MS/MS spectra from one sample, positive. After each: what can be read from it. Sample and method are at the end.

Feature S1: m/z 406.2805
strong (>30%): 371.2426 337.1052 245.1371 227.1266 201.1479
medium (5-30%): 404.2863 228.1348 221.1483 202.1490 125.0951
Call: Best ion formula, uncertain: C20H40NO7+. Elutes at 342 s.
Peaks:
125.0951: C8H13O+
201.1479: C11H21O3+
245.1371: C12H21O5+
371.2426: C20H35O6+

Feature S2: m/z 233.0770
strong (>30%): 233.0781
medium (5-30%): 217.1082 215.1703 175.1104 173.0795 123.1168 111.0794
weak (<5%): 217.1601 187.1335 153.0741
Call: Best ion formula, uncertain: C11H14NaO4+. A better scan would help confirm this. Elutes at 303 s.

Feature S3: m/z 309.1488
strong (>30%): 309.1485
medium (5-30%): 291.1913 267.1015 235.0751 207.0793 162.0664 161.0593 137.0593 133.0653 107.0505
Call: C20H21O3+; most likely C20H20O3 as [M+H]+. No structure assigned. Elutes at 298 s.
Peaks:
133.0653: C9H9O+
137.0593: C8H9O2+
161.0593: C10H9O2+
162.0664: C10H10O2+•
207.0793: C15H11O+
235.0751: C16H11O2+
267.1015: C17H15O3+
309.1485: precursor

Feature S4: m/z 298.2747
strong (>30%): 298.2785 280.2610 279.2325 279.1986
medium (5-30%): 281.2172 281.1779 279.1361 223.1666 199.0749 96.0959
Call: Best ion formula, uncertain: C18H36NO2+. Elutes at 305 s.

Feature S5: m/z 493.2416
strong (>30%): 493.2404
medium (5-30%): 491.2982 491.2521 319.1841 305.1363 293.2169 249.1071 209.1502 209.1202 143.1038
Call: No annotation. Elutes at 296 s.

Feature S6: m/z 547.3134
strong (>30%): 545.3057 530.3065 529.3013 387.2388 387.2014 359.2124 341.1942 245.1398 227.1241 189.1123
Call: Losses from the precursor: H2O to 529.3013. Ranked ion formulas (unconfirmed): C28H43N4O7+ (85% of fragment height). Elutes at 301 s.

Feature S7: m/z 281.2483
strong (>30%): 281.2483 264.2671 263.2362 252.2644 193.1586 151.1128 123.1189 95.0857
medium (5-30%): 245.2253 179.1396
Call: Best ion formula, uncertain: C18H33O2+. Elutes at 342 s.

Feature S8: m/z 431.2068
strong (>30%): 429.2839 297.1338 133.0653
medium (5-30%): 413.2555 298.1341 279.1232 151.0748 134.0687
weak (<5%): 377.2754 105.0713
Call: Best ion formula, uncertain: C24H31O7+. Elutes at 309 s.
Peaks:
133.0653: C9H9O+
151.0748: C9H11O2+
279.1232: C15H19O5+
297.1338: C15H21O6+

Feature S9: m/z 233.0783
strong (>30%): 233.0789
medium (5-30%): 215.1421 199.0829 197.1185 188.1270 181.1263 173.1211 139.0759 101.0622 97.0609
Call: Best ion formula, uncertain: C11H14NaO4+. A better scan would help confirm this. Elutes at 310 s.

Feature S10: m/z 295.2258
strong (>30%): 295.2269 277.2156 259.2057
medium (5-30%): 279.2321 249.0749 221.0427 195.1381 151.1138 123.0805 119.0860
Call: Ion formula C18H31O3+; adduct and structure open. Elutes at 333 s.

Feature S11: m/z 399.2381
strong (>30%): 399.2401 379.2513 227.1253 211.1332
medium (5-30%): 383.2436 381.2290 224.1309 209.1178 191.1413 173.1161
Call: Best ion formula, uncertain: C21H35O7+. Elutes at 291 s.

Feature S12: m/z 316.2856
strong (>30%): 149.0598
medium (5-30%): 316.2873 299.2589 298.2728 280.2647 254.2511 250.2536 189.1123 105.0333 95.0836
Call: Best ion formula, uncertain: C18H38NO3+. Elutes at 313 s.

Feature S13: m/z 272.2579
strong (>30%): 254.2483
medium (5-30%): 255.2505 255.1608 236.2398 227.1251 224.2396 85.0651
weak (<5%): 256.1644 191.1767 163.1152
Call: C16H34NO2+; most likely C16H33NO2 as [M+H]+. No structure assigned. Elutes at 308 s.
Peaks:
85.0651: C5H9O+
254.2483: C16H32NO+

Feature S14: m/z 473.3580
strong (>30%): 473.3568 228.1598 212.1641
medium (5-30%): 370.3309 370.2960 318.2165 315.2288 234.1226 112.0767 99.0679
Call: Small ions: 112.0767 C6H10NO+. Ranked ion formulas (unconfirmed): C25H49N2O6+ (71% of fragment height). Elutes at 345 s.

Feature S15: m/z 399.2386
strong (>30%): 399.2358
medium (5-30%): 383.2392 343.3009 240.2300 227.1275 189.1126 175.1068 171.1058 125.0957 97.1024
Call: Best ion formula, uncertain: C21H35O7+. A better scan would help confirm this. Elutes at 288 s.

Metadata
Source given for the study: Homo sapiens
MS platform: maXis
Preparation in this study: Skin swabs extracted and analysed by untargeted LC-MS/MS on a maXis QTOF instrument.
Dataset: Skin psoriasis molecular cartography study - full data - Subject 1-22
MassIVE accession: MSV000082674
